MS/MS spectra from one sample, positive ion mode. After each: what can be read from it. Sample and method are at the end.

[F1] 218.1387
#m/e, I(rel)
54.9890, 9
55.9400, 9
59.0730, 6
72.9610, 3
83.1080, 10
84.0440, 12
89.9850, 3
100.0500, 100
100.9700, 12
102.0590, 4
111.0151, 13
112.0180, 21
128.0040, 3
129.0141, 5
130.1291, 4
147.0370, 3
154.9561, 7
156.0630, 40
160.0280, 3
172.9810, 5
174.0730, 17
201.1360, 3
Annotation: Ion formula probably C10H20NO4+. Some main peaks are unassigned, so the spectrum may be mixed. Elutes at 1216 s.

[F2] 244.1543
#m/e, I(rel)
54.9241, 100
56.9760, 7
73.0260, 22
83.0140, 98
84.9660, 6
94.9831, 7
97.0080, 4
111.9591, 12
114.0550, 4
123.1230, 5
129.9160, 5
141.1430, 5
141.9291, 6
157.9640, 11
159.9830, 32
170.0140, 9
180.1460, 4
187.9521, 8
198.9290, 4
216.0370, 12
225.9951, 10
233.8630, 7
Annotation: Ion formula probably C12H22NO4+. Some main peaks are unassigned, so the spectrum may be mixed. Elutes at 1216 s.

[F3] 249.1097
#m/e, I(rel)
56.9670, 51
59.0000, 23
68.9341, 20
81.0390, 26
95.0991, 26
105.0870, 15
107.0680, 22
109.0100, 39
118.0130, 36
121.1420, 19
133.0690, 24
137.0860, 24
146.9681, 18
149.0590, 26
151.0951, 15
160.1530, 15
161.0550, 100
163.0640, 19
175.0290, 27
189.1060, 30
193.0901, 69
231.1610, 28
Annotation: Ion formula C12H18NaO4+; adduct and structure open. Another ion of the same compound would help confirm this. Some main peaks are unassigned, so the spectrum may be mixed. Elutes at 1216 s.

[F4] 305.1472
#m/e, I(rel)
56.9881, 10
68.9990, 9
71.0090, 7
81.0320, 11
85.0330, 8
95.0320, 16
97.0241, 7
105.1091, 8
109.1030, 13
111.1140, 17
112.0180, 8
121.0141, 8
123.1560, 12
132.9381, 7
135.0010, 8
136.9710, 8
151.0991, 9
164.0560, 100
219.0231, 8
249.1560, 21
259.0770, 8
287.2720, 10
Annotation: Ion formula probably C14H22N2NaO4+. Another ion of the same compound would help confirm this. Confidence 0.65. Elutes at 1216 s.
Peak assignments: 249.1560: C12H22N2NaO2+ (C2O2 lost)

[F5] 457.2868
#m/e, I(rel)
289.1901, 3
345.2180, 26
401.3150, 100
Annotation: Ion formula probably C28H42O3P+. A better scan would help confirm this. Elutes at 1216 s.

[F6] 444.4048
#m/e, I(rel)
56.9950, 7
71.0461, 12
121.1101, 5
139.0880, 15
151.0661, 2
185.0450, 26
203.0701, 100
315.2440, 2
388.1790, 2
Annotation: Ion formula probably C26H54NO4+. Elutes at 1215 s.

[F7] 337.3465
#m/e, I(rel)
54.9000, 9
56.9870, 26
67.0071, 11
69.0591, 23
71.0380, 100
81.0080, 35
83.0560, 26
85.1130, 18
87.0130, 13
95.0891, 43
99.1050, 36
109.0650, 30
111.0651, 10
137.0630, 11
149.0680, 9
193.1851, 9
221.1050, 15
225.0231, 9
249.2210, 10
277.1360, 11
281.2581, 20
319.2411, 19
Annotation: Ion formula C23H45O+; adduct and structure open. A better scan would help confirm this. Some main peaks are unassigned, so the spectrum may be mixed. Elutes at 1216 s.

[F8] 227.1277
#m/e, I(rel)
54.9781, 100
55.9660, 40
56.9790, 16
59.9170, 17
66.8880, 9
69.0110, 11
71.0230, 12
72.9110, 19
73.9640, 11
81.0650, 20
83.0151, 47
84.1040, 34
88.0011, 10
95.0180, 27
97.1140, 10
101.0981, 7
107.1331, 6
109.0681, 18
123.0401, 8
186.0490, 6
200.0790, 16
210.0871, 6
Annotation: Ion formula C12H19O4+; adduct and structure open. A better scan would help confirm this. Some main peaks are unassigned, so the spectrum may be mixed. Elutes at 1216 s.

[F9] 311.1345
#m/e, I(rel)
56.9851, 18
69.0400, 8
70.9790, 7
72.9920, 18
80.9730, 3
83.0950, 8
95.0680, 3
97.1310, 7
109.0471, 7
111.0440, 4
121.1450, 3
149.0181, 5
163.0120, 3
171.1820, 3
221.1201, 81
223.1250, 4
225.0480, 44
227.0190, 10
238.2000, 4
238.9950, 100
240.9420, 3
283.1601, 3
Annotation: Likely siloxane background ion. A better scan would help confirm this. Confidence 0.93. Elutes at 1216 s.

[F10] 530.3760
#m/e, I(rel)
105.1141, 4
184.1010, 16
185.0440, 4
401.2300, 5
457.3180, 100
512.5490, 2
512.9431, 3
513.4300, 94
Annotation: Ion formula probably C32H53NO3P+. Another ion of the same compound would help confirm this. Some main peaks are unassigned, so the spectrum may be mixed. Elutes at 1216 s.

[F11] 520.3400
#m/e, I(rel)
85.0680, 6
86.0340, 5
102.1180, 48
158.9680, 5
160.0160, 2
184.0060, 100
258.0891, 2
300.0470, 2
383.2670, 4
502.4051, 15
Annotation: Ion formula probably C26H51NO7P+. Confidence 0.81. Elutes at 1216 s.
Peak assignments: 158.9680: CH4O7P+

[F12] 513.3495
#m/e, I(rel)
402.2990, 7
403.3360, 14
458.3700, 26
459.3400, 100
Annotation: Ion formula probably C32H50O3P+. A better scan would help confirm this. Elutes at 1216 s.

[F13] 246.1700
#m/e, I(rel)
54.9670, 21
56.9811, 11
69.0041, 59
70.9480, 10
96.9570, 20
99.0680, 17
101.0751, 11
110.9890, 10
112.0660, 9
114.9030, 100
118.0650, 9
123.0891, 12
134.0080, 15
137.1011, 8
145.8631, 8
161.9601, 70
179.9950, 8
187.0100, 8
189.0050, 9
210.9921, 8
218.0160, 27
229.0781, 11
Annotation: Ion formula probably C12H24NO4+. Some main peaks are unassigned, so the spectrum may be mixed. Elutes at 1216 s.

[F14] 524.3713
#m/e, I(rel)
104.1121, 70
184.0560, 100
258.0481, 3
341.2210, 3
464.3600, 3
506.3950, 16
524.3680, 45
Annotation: Ion formula probably C26H55NO7P+. A better scan would help confirm this. Elutes at 1215 s.

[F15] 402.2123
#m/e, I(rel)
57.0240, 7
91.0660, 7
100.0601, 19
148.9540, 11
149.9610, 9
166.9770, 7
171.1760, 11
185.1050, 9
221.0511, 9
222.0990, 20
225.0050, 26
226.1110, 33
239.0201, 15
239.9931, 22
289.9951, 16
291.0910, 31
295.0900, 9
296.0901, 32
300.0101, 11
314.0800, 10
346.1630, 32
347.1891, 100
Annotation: Likely siloxane background ion. A better scan would help confirm this. Confidence 0.93. Elutes at 1216 s.

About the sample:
Sample origin: Homo sapiens
MS platform: Orbitrap Eclipse
Preparation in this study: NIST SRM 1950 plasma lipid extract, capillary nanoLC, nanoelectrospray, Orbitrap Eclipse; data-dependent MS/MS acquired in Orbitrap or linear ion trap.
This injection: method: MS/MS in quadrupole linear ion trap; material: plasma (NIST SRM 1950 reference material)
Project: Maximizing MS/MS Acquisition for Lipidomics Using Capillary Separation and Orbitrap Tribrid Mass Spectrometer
Tags: lipidomics, nanoLC, tribrid instrument
